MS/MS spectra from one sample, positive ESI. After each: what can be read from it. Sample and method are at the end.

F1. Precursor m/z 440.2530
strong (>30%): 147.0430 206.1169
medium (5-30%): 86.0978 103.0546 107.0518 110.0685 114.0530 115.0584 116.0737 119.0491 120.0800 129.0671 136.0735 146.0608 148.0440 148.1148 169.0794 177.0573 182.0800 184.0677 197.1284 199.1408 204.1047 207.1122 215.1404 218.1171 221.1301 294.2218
Ion formula probably C25H34N3O4+. It comes off at 3.6 min.
Annotated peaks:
m/z 103.0546 C8H7+
m/z 119.0491 C8H7O+
m/z 120.0800 C8H10N+
m/z 146.0608 C9H8NO+
m/z 147.0430 C9H7O2+
m/z 177.0573 C13H7N+•
m/z 182.0800 C9H12NO3+
m/z 197.1284 C10H17N2O2+
m/z 206.1169 C12H16NO2+
m/z 207.1122 C11H15N2O2+
m/z 218.1171 C13H16NO2+
m/z 294.2218 C21H28N+
Chance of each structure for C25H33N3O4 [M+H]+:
O=C(C=Cc1ccc(O)cc1)NCCCCNCCCNC(=O)CCc1ccc(O)cc1 (in silico) 0.12
something else 0.88

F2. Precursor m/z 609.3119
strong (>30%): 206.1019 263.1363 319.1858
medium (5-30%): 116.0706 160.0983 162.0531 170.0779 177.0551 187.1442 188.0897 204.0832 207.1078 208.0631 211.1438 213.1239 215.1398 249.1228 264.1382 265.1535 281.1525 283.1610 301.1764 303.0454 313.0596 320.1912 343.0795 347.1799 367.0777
C29H45N4O10+; most likely C29H44N4O10 as [M+H]+. No structure assigned. This scan alone may not settle the call. It comes off at 3.7 min.
Annotated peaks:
m/z 116.0706 C5H10NO2+
m/z 162.0531 C7H6N4O+•
m/z 170.0779 C3H12N3O5+
m/z 177.0551 C10H9O3+
m/z 187.1442 C9H19N2O2+
m/z 206.1019 C8H16NO5+
m/z 211.1438 C11H19N2O2+
m/z 213.1239 C10H17N2O3+
m/z 215.1398 C10H19N2O3+
m/z 249.1228 C13H17N2O3+
m/z 265.1535 C14H21N2O3+
m/z 281.1525 C19H21O2+
m/z 283.1610 C9H23N4O6+
m/z 301.1764 C14H25N2O5+
m/z 319.1858 C14H27N2O6+
m/z 347.1799 C15H27N2O7+
m/z 367.0777 C15H15N2O9+

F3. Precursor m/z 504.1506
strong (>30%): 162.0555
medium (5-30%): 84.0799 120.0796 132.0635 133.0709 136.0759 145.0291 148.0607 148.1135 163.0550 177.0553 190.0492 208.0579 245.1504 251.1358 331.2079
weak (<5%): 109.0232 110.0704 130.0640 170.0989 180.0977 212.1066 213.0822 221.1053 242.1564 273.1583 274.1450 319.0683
Ion formula probably C24H26NO11+. This scan alone may not settle the call. It comes off at 3.7 min.
Annotated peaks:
m/z 84.0799 C5H10N+
m/z 130.0640 C9H8N+
m/z 136.0759 C8H10NO+
m/z 145.0291 C9H5O2+
m/z 148.0607 C5H10NO4+
m/z 162.0555 C9H8NO2+
m/z 163.0550 C13H7+
m/z 177.0553 C10H9O3+
m/z 190.0492 C10H8NO3+
m/z 212.1066 C14H14NO+
m/z 274.1450 C16H20NO3+

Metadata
Organism or sample type: Mus musculus
Acquired on: maXis
Preparation in this study: Fecal extracts analysed by LC-MS/MS on a maXis qTOF instrument; solvent blanks were run between samples.
Study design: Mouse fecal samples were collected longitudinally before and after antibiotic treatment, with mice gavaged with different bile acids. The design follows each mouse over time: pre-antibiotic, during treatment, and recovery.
Time: 48 hours
Method: maXis qTOF, LC-MS/MS
Treatment: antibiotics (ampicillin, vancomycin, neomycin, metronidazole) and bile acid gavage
Material: feces
Title: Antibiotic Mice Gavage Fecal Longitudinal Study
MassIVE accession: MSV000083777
